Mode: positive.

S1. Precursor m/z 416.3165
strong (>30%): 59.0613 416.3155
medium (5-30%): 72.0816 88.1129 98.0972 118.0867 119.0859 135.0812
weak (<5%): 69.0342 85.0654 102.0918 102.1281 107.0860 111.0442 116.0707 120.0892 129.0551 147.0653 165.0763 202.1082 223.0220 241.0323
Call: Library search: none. Formula: undetermined. Small ions: 118.0867 C5H12NO2+, 116.0707 C5H10NO2+, 102.1281 C6H16N+, 98.0972 C6H12N+, 88.1129 C5H14N+, 72.0816 C4H10N+, 59.0613 C2H7N2+. RT 1.8 min.

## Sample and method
Sample origin: Homo sapiens
MS platform: Q-Exactive
Study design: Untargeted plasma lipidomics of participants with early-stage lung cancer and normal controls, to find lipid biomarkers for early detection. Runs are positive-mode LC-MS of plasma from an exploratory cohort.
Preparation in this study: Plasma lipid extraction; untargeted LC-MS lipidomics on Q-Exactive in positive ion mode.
Sample: method: positive mode LC-MS, Q-Exactive; material: plasma; clinical group: early-stage lung cancer
Title: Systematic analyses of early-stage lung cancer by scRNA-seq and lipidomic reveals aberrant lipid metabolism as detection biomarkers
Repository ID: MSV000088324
